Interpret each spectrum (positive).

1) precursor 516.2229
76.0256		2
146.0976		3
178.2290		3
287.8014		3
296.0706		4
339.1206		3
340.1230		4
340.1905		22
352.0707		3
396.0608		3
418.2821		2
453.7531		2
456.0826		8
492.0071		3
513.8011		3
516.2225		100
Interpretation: Ion formula probably C27H34NO9+. A better scan would help confirm this. Energy setting: 15.

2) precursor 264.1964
58.0653		100 = C3H8N+
60.0020		2
81.9829		2
102.9559		2
165.0542		4
189.0910		6
222.0185		4
222.8997		8
228.9597		4
241.0554		8
241.0747		9
241.1112		5
246.1590		3
259.0053		2
259.0854		4
262.0530		4
264.1956		13 = C16H26NO2+ precursor
Interpretation: Tentatively Tramadol, COc1cccc(C2(O)CCCCC2CN(C)C)c1 or a related isomer (C16H25NO2, [M+H]+). Estimated probability 0.59. Energy setting: 20.
Structure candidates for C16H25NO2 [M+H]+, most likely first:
Tramadol, COc1cccc(C2(O)CCCCC2CN(C)C)c1 0.43
Desvenlafaxine, CN(C)CC(c1ccc(O)cc1)C1(O)CCCCC1 0.15
CC1CCCC(CN(C)C)C1(O)c1cccc(O)c1 0.05
CC1CCC(CN(C)C)C(O)(c2cccc(O)c2)C1 0.03
other 0.34

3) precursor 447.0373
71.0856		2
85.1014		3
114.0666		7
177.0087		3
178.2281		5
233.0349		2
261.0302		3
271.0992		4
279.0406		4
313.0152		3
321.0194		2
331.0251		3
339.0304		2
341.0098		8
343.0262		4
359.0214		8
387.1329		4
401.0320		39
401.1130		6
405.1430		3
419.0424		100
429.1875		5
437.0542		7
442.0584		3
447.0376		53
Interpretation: Losses from the precursor: CO to 419.0424, CH2O2 to 401.0320. By mass alone: 114.0666 C4H8N3O+. No formula scored well. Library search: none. Energy setting: 15.

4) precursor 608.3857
65.9849		5
126.0970		5
133.0857		10 = C6H13O3+ (piece *CCOCCOCCO)
152.8363		5
178.2243		6
243.2129		5
283.1750		5 = C12H27O7+ (piece *OCCOCCOCCOCCOCCOCCO)
329.9675		4
342.1159		4
360.1986		5
387.4431		4
463.3010		5
484.4639		5
591.3586		41 = C26H55O14+ (NH3 lost)
608.3857		100 = C26H58NO14+ precursor
Interpretation: [M+NH4]+ of C26H54O14, probably HO-PEG13-OH, OCCOCCOCCOCCOCCOCCOCCOCCOCCOCCOCCOCCOCCO. A better scan would help confirm this. Estimated probability 0.89. Energy setting: 10.
Structure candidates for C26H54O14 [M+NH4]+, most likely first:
HO-PEG13-OH, OCCOCCOCCOCCOCCOCCOCCOCCOCCOCCOCCOCCOCCO 0.89
other 0.11

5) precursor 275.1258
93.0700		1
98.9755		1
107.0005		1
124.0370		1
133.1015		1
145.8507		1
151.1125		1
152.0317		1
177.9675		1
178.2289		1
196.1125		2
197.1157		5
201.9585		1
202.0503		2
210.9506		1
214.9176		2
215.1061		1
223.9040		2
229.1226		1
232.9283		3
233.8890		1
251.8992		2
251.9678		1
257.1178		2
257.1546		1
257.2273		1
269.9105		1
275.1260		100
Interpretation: Ion formula probably C14H20NaO4+. Energy setting: 20.

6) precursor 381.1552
85.0284		5 = C4H5O2+
87.9648		4
104.0518		4
119.0855		10 = C9H11+
141.0183		6 = C6H5O4+
154.8136		5
159.1170		95 = C12H15+
205.0861		100 = C12H13O3+ (C7H12O5 lost)
205.1214		11
207.8804		4
253.1221		5 = C17H17O2+ (C2H8O6 lost)
263.1375		4
271.1328		13 = C17H19O3+ (C2H6O5 lost)
272.0145		4
281.1176		5 = C18H17O3+ (CH8O5 lost)
288.2470		4
298.9881		7
299.1284		8 = C18H19O4+ (CH6O4 lost)
306.3307		3
317.0002		61
321.0396		4
335.0108		72
335.1919		3
339.0840		6
357.0958		4
363.1439		29 = C19H23O7+ (H2O lost)
375.9535		3
381.1519		5 = C19H25O8+ precursor
Interpretation: Ion formula probably C19H25O8+. Estimated probability 0.66. Energy setting: 20.

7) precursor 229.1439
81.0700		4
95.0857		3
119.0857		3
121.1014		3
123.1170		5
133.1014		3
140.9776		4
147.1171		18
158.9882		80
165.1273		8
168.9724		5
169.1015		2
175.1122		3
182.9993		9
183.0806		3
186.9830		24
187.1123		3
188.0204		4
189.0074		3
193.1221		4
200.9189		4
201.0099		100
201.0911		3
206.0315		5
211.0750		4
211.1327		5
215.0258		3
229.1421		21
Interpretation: Ion formula probably C12H21O4+. The call may need more than this one scan. Much of the strong signal is not assigned to this ion. Energy setting: 20.

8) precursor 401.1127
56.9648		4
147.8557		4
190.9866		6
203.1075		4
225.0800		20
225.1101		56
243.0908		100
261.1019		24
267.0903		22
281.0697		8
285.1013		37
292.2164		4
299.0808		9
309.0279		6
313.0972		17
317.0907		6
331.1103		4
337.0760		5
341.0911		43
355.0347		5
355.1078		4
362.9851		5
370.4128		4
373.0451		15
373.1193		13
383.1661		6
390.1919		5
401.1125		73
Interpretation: Probably not a sample metabolite as such: calcium adduct ion, CaC16H25O9+. A better scan would help confirm this. Estimated probability 0.73. Energy setting: 20.

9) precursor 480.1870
203.0705		12 = C12H11O3+
267.1226		4
269.1290		4
304.1087		3
304.1547		100 = C17H22NO4+ (C6H8O6 lost)
318.0252		4
Interpretation: Ion formula probably C23H30NO10+. Estimated probability 0.64. Energy setting: 20.

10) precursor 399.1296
59.0505		3
59.0724		3
85.1014		3
95.0495		29 = C6H7O+
95.9797		2
109.0651		3
111.0441		5 = C6H7O2+
129.0546		8 = C6H9O3+
147.0655		7 = C6H11O4+
199.0739		4
204.8275		3
220.2117		3
223.0969		100 = C12H15O4+ (C6H8O6 lost)
223.1312		7
244.0866		3
255.1960		9
260.7482		3
299.1626		8
302.8463		2
309.1122		4
314.0931		3
329.2536		3
333.8898		3
339.0775		4
382.9689		3
385.1852		2
399.1325		6 = C18H23O10+ precursor
Interpretation: Composition C18H23O10+; not identified further. A better scan would help confirm this. Estimated probability 0.95. Energy setting: 15.

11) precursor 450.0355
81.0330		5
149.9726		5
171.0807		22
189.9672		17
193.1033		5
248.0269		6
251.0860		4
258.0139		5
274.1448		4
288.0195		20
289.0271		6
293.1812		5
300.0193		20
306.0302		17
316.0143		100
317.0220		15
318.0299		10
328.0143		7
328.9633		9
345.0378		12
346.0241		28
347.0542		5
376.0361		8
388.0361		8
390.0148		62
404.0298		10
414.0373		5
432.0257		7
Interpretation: Losses from the precursor: C2H4O2 to 390.0148. Ranked ion formulas (unconfirmed): C15H18NO11P2+, score 0.49; C20H14NNaO8P+, score 0.11. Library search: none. Energy setting: 20.

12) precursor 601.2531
89.0593		1
89.9873		1
112.9790		1
227.1154		1 = C12H16N2NaO+
287.0877		2 = C11H15N2O7+
349.1288		2 = C18H21O7+
374.0488		1
461.3860		2
513.1636		1 = C27H26N2NaO7+ (C5H12O lost)
548.6406		2
601.2528		100 = C32H38N2NaO8+ precursor
Interpretation: Tentatively Benzoylecgonine, CN1C2CCC1C(C(=O)O)C(OC(=O)c1ccccc1)C2 or a related isomer (C16H19NO4, [2M+Na]+). Another ion of the same compound would help confirm this. Estimated probability 0.51. Energy setting: 10.

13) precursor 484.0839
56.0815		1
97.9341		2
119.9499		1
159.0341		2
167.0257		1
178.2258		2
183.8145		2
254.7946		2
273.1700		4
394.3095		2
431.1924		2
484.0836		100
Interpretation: Ion formula probably C21H23ClNO8S+. A better scan would help confirm this. Energy setting: 10.

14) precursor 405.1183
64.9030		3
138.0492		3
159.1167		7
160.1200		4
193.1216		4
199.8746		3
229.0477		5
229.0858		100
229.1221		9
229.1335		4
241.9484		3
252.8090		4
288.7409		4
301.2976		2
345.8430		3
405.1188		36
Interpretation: Losses from the precursor: C6H8O6 to 229.0858. By mass alone: 159.1167 C12H15+. No formula scored well. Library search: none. Energy setting: 20.

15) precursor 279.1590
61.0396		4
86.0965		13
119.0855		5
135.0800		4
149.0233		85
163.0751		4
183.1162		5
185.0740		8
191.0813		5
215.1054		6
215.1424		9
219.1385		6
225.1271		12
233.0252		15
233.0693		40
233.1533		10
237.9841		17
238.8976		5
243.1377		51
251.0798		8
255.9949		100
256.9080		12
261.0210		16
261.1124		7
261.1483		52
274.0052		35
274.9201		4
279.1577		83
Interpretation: Losses from the precursor: H2O to 261.1483, 2 H2O to 243.1377, 3 H2O to 225.1271. By mass alone: 149.0233 C8H5O3+, 119.0855 C9H11+, 86.0965 C5H12N+. No formula scored well. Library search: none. Energy setting: 15.

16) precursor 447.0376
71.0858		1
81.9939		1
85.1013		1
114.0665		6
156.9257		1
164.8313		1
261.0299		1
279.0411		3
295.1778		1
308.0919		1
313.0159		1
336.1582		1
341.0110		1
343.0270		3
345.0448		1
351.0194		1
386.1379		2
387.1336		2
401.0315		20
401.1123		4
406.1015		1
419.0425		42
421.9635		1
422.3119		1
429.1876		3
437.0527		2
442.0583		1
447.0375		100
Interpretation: Losses from the precursor: CO to 419.0425, CH2O2 to 401.0315. By mass alone: 114.0665 C4H8N3O+. Ranked ion formulas (unconfirmed): C18H13Cl2N6O4+, score 0.09. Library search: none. Energy setting: 10.

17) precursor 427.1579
171.0809		2
233.1538		5 = C15H21O2+ (C3H7NaO8 lost)
251.1258		100 = C12H20NaO4+ (C6H8O6 lost)
251.1630		4
269.1431		5
427.1596		71 = C18H28NaO10+ precursor
Interpretation: Ion formula probably C18H28NaO10+. A better scan would help confirm this. Estimated probability 0.74. Energy setting: 20.

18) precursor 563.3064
84.9222		2
178.2280		5
179.0404		2
215.8772		2
293.1479		100 = C13H22N2NaO4+
314.1674		2
323.7086		2
335.1823		4
385.2834		2
494.7614		2
509.9539		2
521.6932		2
561.4660		2
Interpretation: Composition C26H44N4NaO8+; not identified further. A better scan would help confirm this. Estimated probability 0.97. Energy setting: 25.

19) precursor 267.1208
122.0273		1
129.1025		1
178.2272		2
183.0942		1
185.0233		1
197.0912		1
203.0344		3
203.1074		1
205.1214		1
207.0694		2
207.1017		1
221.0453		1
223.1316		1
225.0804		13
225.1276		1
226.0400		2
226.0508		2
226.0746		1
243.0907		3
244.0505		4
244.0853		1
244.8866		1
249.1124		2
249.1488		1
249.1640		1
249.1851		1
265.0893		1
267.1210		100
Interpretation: Ion formula probably C12H20NaO5+. The call may need more than this one scan. Energy setting: 15.

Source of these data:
Source given for the study: Homo sapiens
Dataset: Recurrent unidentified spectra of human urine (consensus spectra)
